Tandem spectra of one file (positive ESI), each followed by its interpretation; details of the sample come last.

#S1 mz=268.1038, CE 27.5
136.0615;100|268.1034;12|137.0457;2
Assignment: [M+H]+ of C10H13N5O4; best candidate, uncertain: Adenosine, Nc1ncnc2c1ncn2C1OC(CO)C(O)C1O.
Fragment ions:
- 268.1034: precursor
- 136.0615: C5H6N5+
Chance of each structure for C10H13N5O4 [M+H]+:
- Adenosine, Nc1ncnc2c1ncn2C1OC(CO)C(O)C1O (0.52)
- 5-[(6-aminopurin-9-yl)methyl]oxolane-2,3,4-triol, Nc1ncnc2c1ncn2CC1OC(O)C(O)C1O (0.04)
- none of these (0.44)

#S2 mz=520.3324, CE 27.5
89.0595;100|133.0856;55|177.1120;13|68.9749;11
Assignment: [M+NH4]+ of C22H46O12, probably undecaethylene glycol, OCCOCCOCCOCCOCCOCCOCCOCCOCCOCCOCCO. Class: Organooxygen compounds.
Fragment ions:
- 177.1120: C8H17O4+ from *CCOCCOCCOCCO
- 133.0856: C6H13O3+ from *CCOCCOCCO
- 89.0595: C4H9O2+ from *CCOCCO
Chance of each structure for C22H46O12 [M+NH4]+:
- undecaethylene glycol, OCCOCCOCCOCCOCCOCCOCCOCCOCCOCCOCCO (0.89)
- none of these (0.11)

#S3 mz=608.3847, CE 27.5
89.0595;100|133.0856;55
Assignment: [M+NH4]+ of C26H54O14, probably HO-PEG13-OH, OCCOCCOCCOCCOCCOCCOCCOCCOCCOCCOCCOCCOCCO. Class: Organooxygen compounds.
Fragment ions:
- 133.0856: C6H13O3+ from *CCOCCOCCO
- 89.0595: C4H9O2+ from *CCOCCO
Chance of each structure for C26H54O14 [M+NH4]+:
- HO-PEG13-OH, OCCOCCOCCOCCOCCOCCOCCOCCOCCOCCOCCOCCOCCO (0.84)
- none of these (0.16)

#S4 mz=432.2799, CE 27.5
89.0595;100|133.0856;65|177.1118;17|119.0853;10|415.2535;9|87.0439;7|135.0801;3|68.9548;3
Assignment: [M+NH4]+ of C18H38O10, probably Nonaethylene glycol, OCCOCCOCCOCCOCCOCCOCCOCCOCCO. Class: Organooxygen compounds.
Fragment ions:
- 415.2535: C18H39O10+ (loss of NH3)
- 177.1118: C8H17O4+ from *CCOCCOCCOCCO
- 133.0856: C6H13O3+ from *CCOCCOCCO
- 119.0853: C9H11+
- 89.0595: C4H9O2+ from *CCOCCO
- 87.0439: C4H7O2+
Chance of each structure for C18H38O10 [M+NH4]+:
- Nonaethylene glycol, OCCOCCOCCOCCOCCOCCOCCOCCOCCO (0.87)
- none of these (0.13)

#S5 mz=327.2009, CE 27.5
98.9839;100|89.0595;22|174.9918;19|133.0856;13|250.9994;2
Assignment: Composition C14H31O8+; not identified further. This ion alone may not settle the call. Some main peaks are unassigned, so the spectrum may be mixed.

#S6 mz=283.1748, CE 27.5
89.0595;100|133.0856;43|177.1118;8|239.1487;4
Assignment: [M+H]+ of C12H26O7, probably Hexaethylene glycol, OCCOCCOCCOCCOCCOCCO. Class: Organooxygen compounds.
Fragment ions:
- 239.1487: C10H23O6+ (loss of C2H4O)
- 177.1118: C8H17O4+ from *CCOCCOCCOCCO
- 133.0856: C6H13O3+ from *CCOCCOCCO
- 89.0595: C4H9O2+ from *CCOCCO
Chance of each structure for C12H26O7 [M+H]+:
- Hexaethylene glycol, OCCOCCOCCOCCOCCOCCO (0.83)
- none of these (0.17)

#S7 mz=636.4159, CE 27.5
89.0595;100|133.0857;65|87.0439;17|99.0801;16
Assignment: Tentative composition C28H62NO14+.
Fragment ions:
- 133.0857: C6H13O3+
- 99.0801: C6H11O+
- 89.0595: C4H9O2+
- 87.0439: C4H7O2+
Chance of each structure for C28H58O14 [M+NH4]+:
- CCOCCOCCOCCOCCOCCOCCOCCOCCOCCOCCOCCOCCOCCO (0.15)
- OCCOCCOCCOCCOCCOCCOCCCCOCCOCCOCCOCCOCCOCCO (in silico) (0.08)
- none of these (0.77)

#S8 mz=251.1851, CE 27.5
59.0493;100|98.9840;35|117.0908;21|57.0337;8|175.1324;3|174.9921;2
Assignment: [M+H]+ of C12H26O5; best candidate, uncertain: Tetrapropylene glycol, CC(O)COC(C)COC(C)COC(C)CO. Class: Organooxygen compounds.
Fragment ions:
- 117.0908: C6H13O2+
- 59.0493: C3H7O+
- 57.0337: C3H5O+
Chance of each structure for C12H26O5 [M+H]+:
- Tetrapropylene glycol, CC(O)COC(C)COC(C)COC(C)CO (0.53)
- CC(O)COCC(C)OC(C)COCC(C)O (0.07)
- 1-[2-[2-(2-hydroxypropoxy)propoxy]propoxy]propan-2-ol, CC(O)COCC(C)OCC(C)OCC(C)O (0.06)
- 3-[3-[3-(3-hydroxypropoxy)propoxy]propoxy]propan-1-ol, OCCCOCCCOCCCOCCCO (0.04)
- none of these (0.30)

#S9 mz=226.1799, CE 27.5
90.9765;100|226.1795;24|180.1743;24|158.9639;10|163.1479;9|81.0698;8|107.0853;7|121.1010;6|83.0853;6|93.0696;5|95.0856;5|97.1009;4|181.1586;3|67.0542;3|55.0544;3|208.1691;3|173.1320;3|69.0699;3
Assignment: Tentative composition C13H24NO2+. Some main peaks are unassigned, so the spectrum may be mixed.

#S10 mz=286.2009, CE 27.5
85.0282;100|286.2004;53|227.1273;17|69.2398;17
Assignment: Composition C15H28NO4+; not identified further. Class: Fatty Acyls.
Fragment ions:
- 286.2004: precursor
- 227.1273: C12H19O4+ (loss of C3H9N)
- 85.0282: C4H5O2+

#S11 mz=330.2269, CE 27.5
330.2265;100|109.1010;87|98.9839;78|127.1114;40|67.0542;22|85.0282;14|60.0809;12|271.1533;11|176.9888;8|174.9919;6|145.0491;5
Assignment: Ion C17H32NO5+, likely [M+H]+ of C17H31NO5; structure open.
Fragment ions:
- 330.2265: precursor
- 271.1533: C14H23O5+ (loss of C3H9N)
- 145.0491: C6H9O4+
- 127.1114: C8H15O+
- 109.1010: C8H13+
- 85.0282: C4H5O2+
- 67.0542: C5H7+
- 60.0809: C3H10N+

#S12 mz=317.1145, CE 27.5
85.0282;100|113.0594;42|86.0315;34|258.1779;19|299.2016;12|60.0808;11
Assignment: Low-mass fragments fit 113.0594 C6H9O2+, 85.0282 C4H5O2+, 60.0808 C3H10N+. Often a marker: 85.0282 (the acylcarnitine marker); isomers are possible.

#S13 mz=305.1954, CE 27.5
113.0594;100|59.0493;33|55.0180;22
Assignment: Composition C15H29O6+; not identified further.
Fragment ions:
- 113.0594: C6H9O2+
- 59.0493: C3H7O+
- 55.0180: C3H3O+
Chance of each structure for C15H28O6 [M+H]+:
- C=CC(=O)OC(C)COC(C)COC(C)COC(C)CO (0.13)
- C=CC(=O)OCC(C)OCC(C)OCC(C)OCC(C)O (0.05)
- none of these (0.82)

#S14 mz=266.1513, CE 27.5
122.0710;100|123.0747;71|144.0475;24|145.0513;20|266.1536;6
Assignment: Composition C13H25KNO2+; not identified further. This ion alone may not settle the call. Some main peaks are unassigned, so the spectrum may be mixed.

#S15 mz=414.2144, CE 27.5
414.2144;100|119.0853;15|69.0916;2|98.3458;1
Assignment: [M+K]+ of C21H33N3O3; best candidate, uncertain: CC(C)(C)C(=O)Nc1cc(NC(=O)C(C)(C)C)cc(NC(=O)C(C)(C)C)c1. Class: Benzene and substituted derivatives. This ion alone may not settle the call.
Fragment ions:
- 414.2144: precursor
- 119.0853: C9H11+

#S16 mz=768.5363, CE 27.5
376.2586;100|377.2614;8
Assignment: [2M+NH4]+ of C21H33N3O3; best candidate, uncertain: CC(C)(C)C(=O)Nc1cc(NC(=O)C(C)(C)C)cc(NC(=O)C(C)(C)C)c1. Class: Benzene and substituted derivatives. This ion alone may not settle the call.
Fragment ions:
- 376.2586: C21H34N3O3+

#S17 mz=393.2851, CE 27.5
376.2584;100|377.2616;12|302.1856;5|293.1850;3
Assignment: [M+NH4]+ of C21H33N3O3; best candidate, uncertain: CC(C)(C)C(=O)Nc1cc(NC(=O)C(C)(C)C)cc(NC(=O)C(C)(C)C)c1. Class: Benzene and substituted derivatives.
Fragment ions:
- 376.2584: C21H34N3O3+ (loss of NH3)
Chance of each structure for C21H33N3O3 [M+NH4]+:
- CC(C)(C)C(=O)Nc1cc(NC(=O)C(C)(C)C)cc(NC(=O)C(C)(C)C)c1 (0.66)
- N-[3,5-bis(2-methylbutanoylamino)phenyl]-2-methylbutanamide, CCC(C)C(=O)Nc1cc(NC(=O)C(C)CC)cc(NC(=O)C(C)CC)c1 (0.05)
- none of these (0.29)

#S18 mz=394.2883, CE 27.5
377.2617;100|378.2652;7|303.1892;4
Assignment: Composition C21H37N4O3+; not identified further. What was isolated is the M+1 isotope of that ion.

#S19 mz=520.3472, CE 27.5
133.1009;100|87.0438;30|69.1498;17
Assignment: Tentative composition C26H50NO9+.
Fragment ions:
- 133.1009: C10H13+
- 87.0438: C4H7O2+

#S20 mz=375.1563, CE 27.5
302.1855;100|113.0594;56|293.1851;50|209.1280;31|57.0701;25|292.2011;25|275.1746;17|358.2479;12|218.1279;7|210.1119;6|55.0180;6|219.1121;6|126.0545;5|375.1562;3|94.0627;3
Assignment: Low-mass fragments fit 113.0594 C6H9O2+, 57.0701 C4H9+, 55.0180 C3H3O+.

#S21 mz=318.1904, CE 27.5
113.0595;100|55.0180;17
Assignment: Composition C15H28NO6+; not identified further.
Fragment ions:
- 113.0595: C6H9O2+
- 55.0180: C3H3O+

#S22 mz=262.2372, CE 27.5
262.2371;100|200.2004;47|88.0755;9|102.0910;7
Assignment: [M+H]+ of C14H31NO3; best candidate, uncertain: 2-[2-(2-hydroxyethoxy)ethyl-octylamino]ethanol, CCCCCCCCN(CCO)CCOCCO. Class: Organonitrogen compounds.
Fragment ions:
- 262.2371: precursor
- 200.2004: C12H26NO+ (loss of C2H6O2)
- 102.0910: C5H12NO+
- 88.0755: C4H10NO+
Chance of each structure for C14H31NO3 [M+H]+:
- 2-[2-(2-hydroxyethoxy)ethyl-octylamino]ethanol, CCCCCCCCN(CCO)CCOCCO (0.70)
- none of these (0.30)

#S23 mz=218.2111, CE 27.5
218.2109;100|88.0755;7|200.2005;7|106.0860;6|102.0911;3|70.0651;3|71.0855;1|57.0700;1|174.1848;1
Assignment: [M+H]+ of C12H27NO2; best candidate, uncertain: 2-[2-hydroxyethyl(octyl)amino]ethanol, CCCCCCCCN(CCO)CCO. Class: Organonitrogen compounds.
Fragment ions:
- 218.2109: precursor
- 200.2005: C12H26NO+ (loss of H2O)
- 174.1848: C10H24NO+ (loss of C2H4O)
- 106.0860: C4H12NO2+
- 102.0911: C5H12NO+
- 88.0755: C4H10NO+
- 71.0855: C5H11+
- 70.0651: C4H8N+
- 57.0700: C4H9+
Chance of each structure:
- 2-[2-hydroxyethyl(octyl)amino]ethanol, CCCCCCCCN(CCO)CCO as [M+H]+ (0.60)
- Dodecanoic acid, CCCCCCCCCCCC(=O)O as [M+NH4]+ (0.07)
- none of these (0.33)

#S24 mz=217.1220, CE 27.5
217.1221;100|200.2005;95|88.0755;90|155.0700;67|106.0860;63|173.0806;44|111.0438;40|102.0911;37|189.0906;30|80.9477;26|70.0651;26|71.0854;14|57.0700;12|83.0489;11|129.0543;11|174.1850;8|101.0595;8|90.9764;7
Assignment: Losses from the precursor: C2H4 to 189.0906. Low-mass fragments fit 111.0438 C6H7O2+, 83.0489 C5H7O+, 71.0854 C5H11+, 70.0651 C4H8N+, 57.0700 C4H9+. Often a marker: 70.0651 (proline immonium); isomers are possible.

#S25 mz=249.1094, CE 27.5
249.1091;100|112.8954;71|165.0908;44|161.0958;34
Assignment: Ion C12H18NaO4+, likely [M+Na]+ of C12H18O4; structure open. This ion alone may not settle the call.
Fragment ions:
- 249.1091: precursor
- 165.0908: C10H13O2+ (loss of C2H5NaO2)
- 161.0958: C11H13O+ (loss of CH5NaO3)
